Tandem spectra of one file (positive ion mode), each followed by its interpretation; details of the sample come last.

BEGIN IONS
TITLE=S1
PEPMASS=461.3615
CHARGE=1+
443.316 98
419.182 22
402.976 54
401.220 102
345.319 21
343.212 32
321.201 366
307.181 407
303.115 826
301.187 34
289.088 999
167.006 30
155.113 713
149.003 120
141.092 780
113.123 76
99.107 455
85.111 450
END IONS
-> Best ion formula, uncertain: C29H49O4+. Another ion of the same compound would help confirm this. Some main peaks are unassigned, so the spectrum may be mixed. Observed at 31.5 min.

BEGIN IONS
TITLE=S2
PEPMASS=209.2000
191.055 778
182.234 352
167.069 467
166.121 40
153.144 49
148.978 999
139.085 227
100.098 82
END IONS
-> Best ion formula, uncertain: C13H25N2+. A better scan would help confirm this. Some main peaks are unassigned, so the spectrum may be mixed. Observed at 32.0 min.

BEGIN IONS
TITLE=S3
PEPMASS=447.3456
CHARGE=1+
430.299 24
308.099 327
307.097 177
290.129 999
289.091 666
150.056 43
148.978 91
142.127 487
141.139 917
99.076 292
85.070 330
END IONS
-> Best ion formula, uncertain: C28H47O4+. A better scan would help confirm this. Some main peaks are unassigned, so the spectrum may be mixed. Observed at 31.6 min.

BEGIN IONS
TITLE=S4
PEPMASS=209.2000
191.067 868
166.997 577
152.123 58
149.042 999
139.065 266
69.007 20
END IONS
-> Reads as siloxane background ion. A better scan would help confirm this. (p = 0.92). Observed at 31.3 min.

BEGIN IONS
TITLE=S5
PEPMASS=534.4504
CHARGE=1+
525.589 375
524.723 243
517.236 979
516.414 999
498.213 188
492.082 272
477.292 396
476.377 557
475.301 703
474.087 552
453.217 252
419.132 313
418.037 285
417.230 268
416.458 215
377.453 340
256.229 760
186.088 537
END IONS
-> Best ion formula, uncertain: C33H60NO4+. A better scan would help confirm this. Observed at 32.1 min.

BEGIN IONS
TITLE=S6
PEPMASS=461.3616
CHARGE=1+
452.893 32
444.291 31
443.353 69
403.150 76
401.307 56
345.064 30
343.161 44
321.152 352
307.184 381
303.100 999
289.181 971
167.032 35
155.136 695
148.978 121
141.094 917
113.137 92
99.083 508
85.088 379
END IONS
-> Best ion formula, uncertain: C29H49O4+. Another ion of the same compound would help confirm this. Some main peaks are unassigned, so the spectrum may be mixed. Observed at 31.3 min.

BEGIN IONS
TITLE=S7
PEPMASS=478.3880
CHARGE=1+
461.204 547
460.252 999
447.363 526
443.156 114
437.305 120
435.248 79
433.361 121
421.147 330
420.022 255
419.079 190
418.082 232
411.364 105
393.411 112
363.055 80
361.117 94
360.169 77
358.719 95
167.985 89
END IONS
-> Best ion formula, uncertain: C29H52NO4+. A better scan would help confirm this. Some main peaks are unassigned, so the spectrum may be mixed. Observed at 31.4 min.

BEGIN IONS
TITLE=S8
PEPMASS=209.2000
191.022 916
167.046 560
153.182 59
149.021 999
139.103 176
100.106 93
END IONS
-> Reads as siloxane background ion. A better scan would help confirm this. (p = 0.87). Observed at 30.8 min.

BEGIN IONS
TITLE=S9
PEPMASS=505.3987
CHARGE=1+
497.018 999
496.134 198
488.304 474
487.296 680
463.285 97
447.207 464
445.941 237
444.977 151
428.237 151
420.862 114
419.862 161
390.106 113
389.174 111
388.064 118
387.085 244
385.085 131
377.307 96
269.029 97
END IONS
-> Best ion formula, uncertain: C30H53N2O4+. A better scan would help confirm this. Some main peaks are unassigned, so the spectrum may be mixed. Observed at 31.7 min.

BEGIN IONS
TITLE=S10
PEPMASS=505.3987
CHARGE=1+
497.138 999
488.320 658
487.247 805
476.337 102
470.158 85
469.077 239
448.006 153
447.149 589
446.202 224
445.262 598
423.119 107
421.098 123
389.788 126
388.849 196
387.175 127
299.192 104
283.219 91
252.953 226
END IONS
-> Best ion formula, uncertain: C30H53N2O4+. A better scan would help confirm this. Some main peaks are unassigned, so the spectrum may be mixed. Observed at 30.7 min.

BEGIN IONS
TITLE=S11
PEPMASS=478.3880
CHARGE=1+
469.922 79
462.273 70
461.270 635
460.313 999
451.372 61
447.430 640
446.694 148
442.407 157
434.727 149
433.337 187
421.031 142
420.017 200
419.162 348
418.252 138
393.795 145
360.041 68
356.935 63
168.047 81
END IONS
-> Best ion formula, uncertain: C29H52NO4+. A better scan would help confirm this. Some main peaks are unassigned, so the spectrum may be mixed. Observed at 30.5 min.

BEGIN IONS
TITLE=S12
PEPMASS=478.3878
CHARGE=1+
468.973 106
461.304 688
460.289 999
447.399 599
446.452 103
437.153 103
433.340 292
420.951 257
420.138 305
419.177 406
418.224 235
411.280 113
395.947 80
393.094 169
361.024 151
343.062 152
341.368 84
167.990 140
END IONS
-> Best ion formula, uncertain: C29H52NO4+. A better scan would help confirm this. Some main peaks are unassigned, so the spectrum may be mixed. Observed at 31.2 min.

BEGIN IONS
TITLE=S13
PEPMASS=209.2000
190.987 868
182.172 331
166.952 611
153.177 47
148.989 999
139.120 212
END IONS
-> Best ion formula, uncertain: C13H25N2+. A better scan would help confirm this. Some main peaks are unassigned, so the spectrum may be mixed. Observed at 31.8 min.

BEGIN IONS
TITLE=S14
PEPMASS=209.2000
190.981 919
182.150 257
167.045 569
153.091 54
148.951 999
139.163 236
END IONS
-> Best ion formula, uncertain: C13H25N2+. A better scan would help confirm this. Some main peaks are unassigned, so the spectrum may be mixed. Observed at 31.6 min.

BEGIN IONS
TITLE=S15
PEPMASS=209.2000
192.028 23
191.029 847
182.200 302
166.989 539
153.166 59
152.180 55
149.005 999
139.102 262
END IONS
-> Reads as siloxane background ion. A better scan would help confirm this. (p = 0.93). Observed at 30.9 min.

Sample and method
Mass spectrometer: LTQ Velos ETD
Run type: pooled QC
Method: LC-MS/MS lipidomics, positive mode
Study: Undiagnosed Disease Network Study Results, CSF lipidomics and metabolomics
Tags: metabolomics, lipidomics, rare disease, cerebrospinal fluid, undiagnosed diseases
